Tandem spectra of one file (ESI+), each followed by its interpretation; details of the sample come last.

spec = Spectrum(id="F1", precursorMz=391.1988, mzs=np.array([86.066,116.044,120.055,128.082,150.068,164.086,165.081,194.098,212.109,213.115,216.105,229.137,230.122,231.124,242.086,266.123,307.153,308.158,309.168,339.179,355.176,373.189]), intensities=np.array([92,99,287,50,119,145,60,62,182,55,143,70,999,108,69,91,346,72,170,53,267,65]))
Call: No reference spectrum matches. Formula: undetermined. Precursor loses 2 H2O to 355.176. By mass alone: 128.082 C5H10N3O+, 120.055 C6H6N3+. It comes off at 96 s.

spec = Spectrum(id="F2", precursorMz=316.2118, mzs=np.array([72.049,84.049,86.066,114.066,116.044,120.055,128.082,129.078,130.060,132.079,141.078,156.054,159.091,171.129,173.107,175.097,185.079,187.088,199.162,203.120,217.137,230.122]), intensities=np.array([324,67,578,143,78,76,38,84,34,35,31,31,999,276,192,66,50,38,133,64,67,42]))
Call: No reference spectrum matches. Formula: undetermined. By mass alone: 173.107 C11H13N2+, 159.091 C10H11N2+, 120.055 C6H6N3+. Possible markers: 159.091 (tryptophan immonium). It comes off at 118 s.

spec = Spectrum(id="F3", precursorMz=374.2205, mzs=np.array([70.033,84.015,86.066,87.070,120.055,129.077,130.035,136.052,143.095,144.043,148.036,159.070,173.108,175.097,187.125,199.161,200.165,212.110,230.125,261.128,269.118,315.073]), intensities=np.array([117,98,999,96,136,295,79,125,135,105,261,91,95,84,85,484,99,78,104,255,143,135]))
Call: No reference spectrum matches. Formula: undetermined. By mass alone: 173.108 C11H13N2+, 120.055 C6H6N3+. It comes off at 105 s.

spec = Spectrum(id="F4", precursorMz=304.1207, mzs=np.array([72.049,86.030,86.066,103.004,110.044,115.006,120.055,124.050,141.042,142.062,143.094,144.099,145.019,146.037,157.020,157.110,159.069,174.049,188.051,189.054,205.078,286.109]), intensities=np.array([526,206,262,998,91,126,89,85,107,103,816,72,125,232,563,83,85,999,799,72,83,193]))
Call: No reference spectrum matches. Formula: undetermined. Precursor loses H2O to 286.109. It comes off at 123 s.

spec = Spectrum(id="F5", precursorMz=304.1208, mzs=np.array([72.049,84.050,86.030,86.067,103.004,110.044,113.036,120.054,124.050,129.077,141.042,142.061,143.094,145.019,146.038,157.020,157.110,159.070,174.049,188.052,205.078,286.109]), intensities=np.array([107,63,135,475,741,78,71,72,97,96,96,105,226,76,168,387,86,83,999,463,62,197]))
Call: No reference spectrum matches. Formula: undetermined. Precursor loses H2O to 286.109. By mass alone: 124.050 C5H6N3O+. It comes off at 116 s.

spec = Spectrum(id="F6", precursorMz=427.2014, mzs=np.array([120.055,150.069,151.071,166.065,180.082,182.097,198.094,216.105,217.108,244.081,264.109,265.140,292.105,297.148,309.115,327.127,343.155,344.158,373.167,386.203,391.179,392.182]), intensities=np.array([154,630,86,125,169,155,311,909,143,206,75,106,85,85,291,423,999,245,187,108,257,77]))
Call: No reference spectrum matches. Formula: undetermined. Precursor loses 2 H2O to 391.179, 3 H2O to 373.167. It comes off at 113 s.

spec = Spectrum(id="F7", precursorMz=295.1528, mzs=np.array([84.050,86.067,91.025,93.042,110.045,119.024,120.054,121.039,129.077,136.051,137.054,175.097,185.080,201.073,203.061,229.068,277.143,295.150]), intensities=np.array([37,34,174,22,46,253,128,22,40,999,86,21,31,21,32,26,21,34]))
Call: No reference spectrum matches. Formula: undetermined. It comes off at 118 s.

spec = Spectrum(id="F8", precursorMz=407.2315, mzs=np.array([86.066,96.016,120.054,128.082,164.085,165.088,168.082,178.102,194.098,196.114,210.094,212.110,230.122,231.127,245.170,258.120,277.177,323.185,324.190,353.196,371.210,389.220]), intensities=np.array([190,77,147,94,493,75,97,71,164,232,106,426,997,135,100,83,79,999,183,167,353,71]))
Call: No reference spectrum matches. Formula: undetermined. Precursor loses 2 H2O to 371.210. By mass alone: 168.082 C12H10N+. It comes off at 100 s.

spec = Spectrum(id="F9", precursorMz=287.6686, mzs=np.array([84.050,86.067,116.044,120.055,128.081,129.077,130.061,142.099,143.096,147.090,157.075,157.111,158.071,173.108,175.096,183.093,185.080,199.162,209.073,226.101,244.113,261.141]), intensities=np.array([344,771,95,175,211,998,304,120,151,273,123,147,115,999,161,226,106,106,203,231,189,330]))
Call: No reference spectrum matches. Formula: undetermined. It comes off at 111 s.

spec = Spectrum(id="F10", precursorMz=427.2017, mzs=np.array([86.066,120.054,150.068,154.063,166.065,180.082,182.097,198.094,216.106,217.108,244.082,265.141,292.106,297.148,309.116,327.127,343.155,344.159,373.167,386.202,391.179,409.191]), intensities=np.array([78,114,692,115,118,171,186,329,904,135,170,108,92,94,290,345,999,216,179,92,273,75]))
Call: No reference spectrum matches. Formula candidates: C19H31N4O5S+ (93% of fragment height). Precursor loses 2 H2O to 391.179. It comes off at 114 s.

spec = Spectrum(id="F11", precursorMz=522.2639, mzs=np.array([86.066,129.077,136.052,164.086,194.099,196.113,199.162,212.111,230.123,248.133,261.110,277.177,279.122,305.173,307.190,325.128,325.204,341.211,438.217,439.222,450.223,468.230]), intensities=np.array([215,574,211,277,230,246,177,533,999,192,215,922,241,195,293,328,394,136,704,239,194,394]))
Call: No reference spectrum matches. Formula: undetermined. Precursor loses 3 H2O to 468.230. It comes off at 115 s.

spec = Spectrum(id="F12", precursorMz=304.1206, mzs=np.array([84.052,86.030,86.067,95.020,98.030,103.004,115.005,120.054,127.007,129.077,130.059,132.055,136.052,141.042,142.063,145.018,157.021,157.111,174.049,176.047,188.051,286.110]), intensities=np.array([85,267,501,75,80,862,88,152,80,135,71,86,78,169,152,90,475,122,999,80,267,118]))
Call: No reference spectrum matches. Formula: undetermined. Precursor loses H2O to 286.110. By mass alone: 132.055 C7H6N3+. It comes off at 110 s.

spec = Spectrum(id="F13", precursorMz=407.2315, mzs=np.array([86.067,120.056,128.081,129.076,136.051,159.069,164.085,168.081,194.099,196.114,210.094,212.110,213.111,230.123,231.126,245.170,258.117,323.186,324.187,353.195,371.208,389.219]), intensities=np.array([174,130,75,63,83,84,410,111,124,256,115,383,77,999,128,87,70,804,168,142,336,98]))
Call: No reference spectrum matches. Formula: undetermined. Precursor loses 2 H2O to 371.208. By mass alone: 128.081 C5H10N3O+, 120.056 C6H6N3+. It comes off at 96 s.

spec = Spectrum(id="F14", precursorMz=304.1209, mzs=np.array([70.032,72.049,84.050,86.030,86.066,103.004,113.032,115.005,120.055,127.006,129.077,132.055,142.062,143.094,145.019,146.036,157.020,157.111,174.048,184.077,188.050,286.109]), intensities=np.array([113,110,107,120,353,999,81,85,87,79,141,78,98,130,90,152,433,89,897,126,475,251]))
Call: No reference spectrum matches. Formula: undetermined. Precursor loses H2O to 286.109. By mass alone: 132.055 C7H6N3+, 120.055 C6H6N3+. It comes off at 115 s.

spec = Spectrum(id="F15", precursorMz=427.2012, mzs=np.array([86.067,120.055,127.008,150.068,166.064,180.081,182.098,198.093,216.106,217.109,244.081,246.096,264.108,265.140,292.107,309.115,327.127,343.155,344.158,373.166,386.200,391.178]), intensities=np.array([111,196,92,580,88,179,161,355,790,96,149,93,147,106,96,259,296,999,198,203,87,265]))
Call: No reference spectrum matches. Formula: undetermined. Precursor loses 2 H2O to 391.178. By mass alone: 120.055 C6H6N3+. It comes off at 108 s.

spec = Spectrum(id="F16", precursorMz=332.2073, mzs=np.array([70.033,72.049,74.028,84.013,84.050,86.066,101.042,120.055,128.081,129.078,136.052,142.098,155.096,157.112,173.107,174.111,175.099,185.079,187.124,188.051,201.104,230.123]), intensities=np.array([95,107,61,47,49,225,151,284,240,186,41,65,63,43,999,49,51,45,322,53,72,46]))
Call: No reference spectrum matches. Formula: undetermined. By mass alone: 173.107 C11H13N2+, 128.081 C5H10N3O+. It comes off at 120 s.

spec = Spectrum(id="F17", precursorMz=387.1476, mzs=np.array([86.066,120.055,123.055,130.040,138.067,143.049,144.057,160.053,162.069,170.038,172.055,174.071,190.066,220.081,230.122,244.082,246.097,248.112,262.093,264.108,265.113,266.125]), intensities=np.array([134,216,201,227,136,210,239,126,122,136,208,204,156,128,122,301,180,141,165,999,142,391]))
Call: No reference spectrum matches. Formula: undetermined. By mass alone: 120.055 C6H6N3+. It comes off at 113 s.

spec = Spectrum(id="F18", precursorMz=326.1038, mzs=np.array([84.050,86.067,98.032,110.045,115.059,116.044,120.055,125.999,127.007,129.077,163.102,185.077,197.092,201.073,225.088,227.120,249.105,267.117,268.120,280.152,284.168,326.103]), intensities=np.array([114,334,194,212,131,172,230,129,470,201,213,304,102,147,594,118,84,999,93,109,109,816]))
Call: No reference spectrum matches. Formula: undetermined. It comes off at 103 s.

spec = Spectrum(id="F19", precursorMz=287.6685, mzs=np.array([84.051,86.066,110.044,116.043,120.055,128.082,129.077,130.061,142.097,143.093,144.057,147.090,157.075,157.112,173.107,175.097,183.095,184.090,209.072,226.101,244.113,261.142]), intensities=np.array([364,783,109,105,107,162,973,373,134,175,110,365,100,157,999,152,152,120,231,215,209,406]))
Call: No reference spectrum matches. Formula: undetermined. It comes off at 109 s.

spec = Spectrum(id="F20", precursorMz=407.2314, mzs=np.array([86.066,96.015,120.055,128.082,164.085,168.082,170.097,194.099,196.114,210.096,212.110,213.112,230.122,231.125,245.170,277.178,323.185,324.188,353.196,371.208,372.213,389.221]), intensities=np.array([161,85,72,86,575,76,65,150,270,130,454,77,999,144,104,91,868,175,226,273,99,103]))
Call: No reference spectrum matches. Formula: undetermined. Precursor loses H2O to 389.221, 2 H2O to 371.208. By mass alone: 170.097 C12H12N+, 168.082 C12H10N+, 128.082 C5H10N3O+. It comes off at 101 s.

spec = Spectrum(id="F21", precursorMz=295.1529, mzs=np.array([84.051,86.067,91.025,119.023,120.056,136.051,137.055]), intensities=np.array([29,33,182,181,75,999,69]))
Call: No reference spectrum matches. Formula: undetermined. It comes off at 121 s.

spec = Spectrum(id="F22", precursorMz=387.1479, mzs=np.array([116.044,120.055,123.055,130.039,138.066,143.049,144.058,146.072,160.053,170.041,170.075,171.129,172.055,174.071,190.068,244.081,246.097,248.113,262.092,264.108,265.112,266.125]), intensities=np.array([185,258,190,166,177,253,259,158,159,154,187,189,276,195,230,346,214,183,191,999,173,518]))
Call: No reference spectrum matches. Formula: undetermined. By mass alone: 120.055 C6H6N3+. It comes off at 112 s.

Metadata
Organism or sample type: Connopus acervatus
Mass spectrometer: impact HD
Material: mushroom fruiting body tissue
Setting: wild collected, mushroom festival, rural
Extract: methanol
Data set: Mount Pisgah Mushrooms 2019 Samples
Tags: Mushrooms, Mount Pisgah
Repository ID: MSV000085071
